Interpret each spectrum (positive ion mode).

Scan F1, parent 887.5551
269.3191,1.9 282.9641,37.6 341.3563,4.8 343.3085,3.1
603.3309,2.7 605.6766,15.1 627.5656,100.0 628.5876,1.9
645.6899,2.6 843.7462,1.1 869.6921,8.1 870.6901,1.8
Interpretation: C45H85NaO13P+; most likely C45H85O13P as [M+Na]+. No structure assigned. This scan alone may not settle the call. tR 61.1 min.

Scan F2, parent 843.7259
184.0115,100.0 184.9188,4.0 459.2314,5.3 505.3071,10.1
506.1935,1.0 658.6450,3.9 680.7154,5.1 681.7039,28.3[C45H93O3+]
689.7828,1.4 702.7006,1.5 719.7264,6.5 720.6847,2.6
729.5193,1.5 783.7708,2.5 784.6644,3.0 785.5383,3.2
825.7392,25.7 826.7086,2.5
Interpretation: Tentatively the lipid SM 44:1;O2 (C49H99N2O6P, [M+H]+). This scan alone may not settle the call. tR 61.4 min.

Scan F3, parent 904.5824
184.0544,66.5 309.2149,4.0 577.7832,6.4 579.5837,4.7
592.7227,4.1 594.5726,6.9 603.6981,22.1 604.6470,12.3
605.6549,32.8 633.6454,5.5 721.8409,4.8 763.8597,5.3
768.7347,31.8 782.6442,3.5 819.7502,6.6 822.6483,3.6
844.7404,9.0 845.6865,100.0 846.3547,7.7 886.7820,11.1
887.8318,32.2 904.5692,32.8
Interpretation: Best ion formula, uncertain: C47H87NO13P+. Much of the strong signal is not assigned to this ion. tR 62.3 min.

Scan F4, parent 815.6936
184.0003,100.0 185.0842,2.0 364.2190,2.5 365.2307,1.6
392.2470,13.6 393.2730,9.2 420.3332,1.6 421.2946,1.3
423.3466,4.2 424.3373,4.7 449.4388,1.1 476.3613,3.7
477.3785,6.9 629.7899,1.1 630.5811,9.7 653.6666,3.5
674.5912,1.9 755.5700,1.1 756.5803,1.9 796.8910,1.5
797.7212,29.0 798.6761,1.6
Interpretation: Ion formula C47H96N2O6P+; adduct and structure open. This scan alone may not settle the call. tR 62.2 min.

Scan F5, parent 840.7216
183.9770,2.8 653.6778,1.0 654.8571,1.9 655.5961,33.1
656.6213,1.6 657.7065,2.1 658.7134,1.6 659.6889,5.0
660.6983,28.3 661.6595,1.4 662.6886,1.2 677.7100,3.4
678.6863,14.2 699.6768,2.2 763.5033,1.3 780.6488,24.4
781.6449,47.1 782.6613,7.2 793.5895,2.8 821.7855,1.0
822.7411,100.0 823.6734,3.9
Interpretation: Best ion formula, uncertain: C50H98NO8+. tR 60.8 min.

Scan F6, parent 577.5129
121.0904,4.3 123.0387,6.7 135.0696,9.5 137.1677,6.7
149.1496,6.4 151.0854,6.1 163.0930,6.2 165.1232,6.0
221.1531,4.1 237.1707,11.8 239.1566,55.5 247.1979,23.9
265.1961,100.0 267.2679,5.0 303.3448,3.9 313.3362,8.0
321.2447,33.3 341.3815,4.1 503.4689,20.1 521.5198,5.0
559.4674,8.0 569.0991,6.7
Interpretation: Ion formula C37H69O4+; adduct and structure open. This scan alone may not settle the call. tR 62.5 min.

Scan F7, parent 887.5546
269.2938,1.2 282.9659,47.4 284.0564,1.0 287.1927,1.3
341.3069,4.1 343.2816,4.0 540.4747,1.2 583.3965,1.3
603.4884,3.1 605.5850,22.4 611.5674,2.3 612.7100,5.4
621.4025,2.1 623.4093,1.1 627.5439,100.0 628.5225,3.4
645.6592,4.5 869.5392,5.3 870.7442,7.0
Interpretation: C45H85NaO13P+; most likely C45H85O13P as [M+Na]+. No structure assigned. Likely class: Glycerophospholipids. This scan alone may not settle the call. tR 62.7 min.

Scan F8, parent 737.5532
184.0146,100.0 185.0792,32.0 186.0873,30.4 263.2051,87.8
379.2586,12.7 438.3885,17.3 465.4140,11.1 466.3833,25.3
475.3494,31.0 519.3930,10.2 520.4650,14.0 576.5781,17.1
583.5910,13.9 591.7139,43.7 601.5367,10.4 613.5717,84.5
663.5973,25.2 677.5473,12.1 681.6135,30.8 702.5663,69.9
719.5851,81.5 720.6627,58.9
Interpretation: Best ion formula, uncertain: C42H78N2O6P+. This scan alone may not settle the call. tR 60.6 min.

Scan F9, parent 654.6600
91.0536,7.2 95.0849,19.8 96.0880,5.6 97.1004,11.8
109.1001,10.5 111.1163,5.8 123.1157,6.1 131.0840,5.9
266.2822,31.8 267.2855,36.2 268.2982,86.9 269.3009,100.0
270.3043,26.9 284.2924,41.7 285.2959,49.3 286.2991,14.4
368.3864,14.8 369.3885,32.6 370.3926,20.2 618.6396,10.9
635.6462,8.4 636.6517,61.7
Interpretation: Best ion formula, uncertain: C42H86NO3+. What was isolated is the M+2 isotope of that ion. tR 61.6 min.

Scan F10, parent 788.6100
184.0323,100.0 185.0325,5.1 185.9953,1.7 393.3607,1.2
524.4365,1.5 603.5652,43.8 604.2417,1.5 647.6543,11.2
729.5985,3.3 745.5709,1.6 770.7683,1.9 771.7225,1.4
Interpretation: Best ion formula, uncertain: C44H87NO8P+. tR 62.2 min.

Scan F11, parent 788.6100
184.0476,100.0 185.0178,6.7 186.0120,1.2 393.2815,1.3
524.4704,1.4 603.5806,20.7[C37H80O3P+] 647.6586,15.7 729.6011,1.3
770.7766,1.4
Interpretation: Best ion formula, uncertain: C44H87NO8P+. This scan alone may not settle the call. tR 61.2 min.

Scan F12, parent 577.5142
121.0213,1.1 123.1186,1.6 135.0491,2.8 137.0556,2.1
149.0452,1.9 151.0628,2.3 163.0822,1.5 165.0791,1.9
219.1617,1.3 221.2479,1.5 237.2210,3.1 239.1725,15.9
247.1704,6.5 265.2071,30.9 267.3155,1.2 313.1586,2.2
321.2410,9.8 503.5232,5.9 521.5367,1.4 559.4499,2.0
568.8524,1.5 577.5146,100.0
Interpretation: Ion formula C37H69O4+; adduct and structure open. This scan alone may not settle the call. tR 61.4 min.

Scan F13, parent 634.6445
95.0849,13.0[C7H11+] 97.1006,5.7[C7H13+] 109.1004,8.2[C8H13+] 111.1160,2.4
123.1160,3.8[C9H15+] 137.1314,1.1 254.2825,2.6 266.2823,36.1[C18H36N+]
267.2857,4.1 268.2980,6.4[C18H38N+] 284.2926,41.4[C18H38NO+] 285.2960,4.6
294.3138,0.9 312.3237,1.0 340.3551,2.3 368.3859,80.6[C24H50NO+]
369.3889,12.4 392.3860,2.9 588.6396,0.8 616.6345,17.1[C42H82NO+ (H2O lost)]
617.6381,5.4 634.6453,100.0[precursor]
Interpretation: Tentatively the lipid Cer 42:0;O2 (C42H85NO3, [M+H-H2O]+). tR 61.8 min.

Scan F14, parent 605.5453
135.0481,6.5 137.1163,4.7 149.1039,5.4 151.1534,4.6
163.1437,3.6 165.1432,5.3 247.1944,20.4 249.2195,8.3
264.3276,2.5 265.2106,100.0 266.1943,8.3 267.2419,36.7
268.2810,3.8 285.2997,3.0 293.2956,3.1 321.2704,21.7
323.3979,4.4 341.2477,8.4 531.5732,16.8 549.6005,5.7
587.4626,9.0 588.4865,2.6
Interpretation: Ion formula C39H73O4+; adduct and structure open. This scan alone may not settle the call. tR 62.3 min.

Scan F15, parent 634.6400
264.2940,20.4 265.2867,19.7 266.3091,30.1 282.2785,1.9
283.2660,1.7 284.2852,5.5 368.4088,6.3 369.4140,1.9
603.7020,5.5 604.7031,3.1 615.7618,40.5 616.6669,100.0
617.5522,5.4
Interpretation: Likely inorganic or metal-containing ion. This scan alone may not settle the call. tR 60.8 min.

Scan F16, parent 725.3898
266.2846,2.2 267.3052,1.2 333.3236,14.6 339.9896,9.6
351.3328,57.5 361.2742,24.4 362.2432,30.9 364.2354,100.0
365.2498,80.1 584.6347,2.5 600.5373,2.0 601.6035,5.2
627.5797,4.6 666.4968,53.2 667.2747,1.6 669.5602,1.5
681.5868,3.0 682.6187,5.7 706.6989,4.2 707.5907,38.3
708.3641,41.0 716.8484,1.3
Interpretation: Mass differences fit NH3 to 708.3641. Ranked ion formulas (unconfirmed): C35H57N4O12+ (62% of fragment height). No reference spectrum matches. tR 60.7 min.

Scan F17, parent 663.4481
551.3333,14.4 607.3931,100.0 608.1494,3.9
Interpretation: C42H64O4P+; most likely C42H63O4P as [M+H]+. No structure assigned. tR 61.5 min.

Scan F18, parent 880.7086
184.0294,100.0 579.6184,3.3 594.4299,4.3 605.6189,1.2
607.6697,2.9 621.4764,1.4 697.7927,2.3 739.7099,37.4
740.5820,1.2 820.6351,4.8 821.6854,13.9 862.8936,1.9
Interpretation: Likely the lipid PC O-44:4 (C52H98NO7P, [M+H]+). This scan alone may not settle the call. tR 61.4 min.

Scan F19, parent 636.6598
97.1006,3.0 111.1162,1.9 268.2983,100.0[C18H38N+] 269.3014,7.1
283.2614,6.0[C18H35O2+] 286.3084,17.7[C18H40NO+] 287.3118,1.4 309.2769,5.7[C20H37O2+]
368.3862,37.2[C24H50NO+] 369.3892,3.5 618.6507,48.1[C42H84NO+ (H2O lost)] 619.6539,8.3
636.6536,1.4[precursor]
Interpretation: [M+H]+ of C42H85NO2; a weak lead is N-[(2S,3R)-3-hydroxyoctadecan-2-yl]tetracosanamide, CCCCCCCCCCCCCCCCCCCCCCCC(=O)NC(C)C(O)CCCCCCCCCCCCCCC or something close to it. tR 62.6 min.
Candidates for C42H85NO2 [M+H]+, with the chance of each: N-[(2S,3R)-3-hydroxyoctadecan-2-yl]tetracosanamide, CCCCCCCCCCCCCCCCCCCCCCCC(=O)NC(C)C(O)CCCCCCCCCCCCCCC: 0.52; N-(1-hydroxyoctadecan-2-yl)tetracosanamide, CCCCCCCCCCCCCCCCCCCCCCCC(=O)NC(CO)CCCCCCCCCCCCCCCC: 0.05; something else: 0.43

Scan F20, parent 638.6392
95.0849,13.1[C7H11+] 97.1005,6.7[C7H13+] 109.1004,8.5[C8H13+] 111.1160,2.8
123.1159,3.9 240.2667,2.0 252.2666,4.5[C17H34N+] 254.2825,8.6[C17H36N+]
266.2822,65.6[C18H36N+] 267.2858,5.1 268.2986,21.2[C18H38N+] 270.2770,5.5[C17H36NO+]
280.2970,2.6 284.2926,94.1[C18H38NO+] 298.3086,3.7 302.3028,6.5[C18H40NO2+]
340.3549,2.8 354.3701,75.4[C23H48NO+] 368.3871,2.8 370.3932,1.6
602.6196,14.2[C41H80NO+ (2 H2O lost)] 620.6296,100.0[C41H82NO2+ (H2O lost)]
Interpretation: Likely the lipid Cer 41:0;O2 (C41H83NO3, [M+H]+). tR 60.6 min.

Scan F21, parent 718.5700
183.9996,100.0[C3H7NO6P+] 478.3297,4.4 480.4358,1.1 577.5322,62.3
700.6305,2.0
Interpretation: Tentatively the lipid PC O-32:1 (C40H80NO7P, [M+H]+). tR 62.2 min.

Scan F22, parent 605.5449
135.0370,6.2 137.0563,4.5 149.1087,5.7 151.0918,6.2
153.1608,2.8 163.0690,3.9 165.1981,4.9 179.1916,3.1
247.1881,17.0[C13H27O4+] 249.2525,8.2 264.2229,4.7 265.2143,100.0[C17H29O2+]
266.2211,8.8 267.2247,41.2 293.2339,2.8 321.2586,19.3
323.3435,3.3 341.2336,10.4 531.5348,18.1 549.5773,6.0
587.5933,12.5 588.5657,3.5
Interpretation: Best ion formula, uncertain: C39H73O4+. tR 61.2 min.

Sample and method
Source: Homo sapiens
MS platform: LTQ Orbitrap Velos
Preparation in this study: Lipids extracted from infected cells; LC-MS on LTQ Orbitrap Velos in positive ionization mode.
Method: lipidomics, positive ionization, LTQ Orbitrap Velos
Time: 48 h post-infection
Material: cells
Dose: MOI 5
Treatment: icSARS-CoV delta ORF6 mutant infection
Strain: 2B4
Data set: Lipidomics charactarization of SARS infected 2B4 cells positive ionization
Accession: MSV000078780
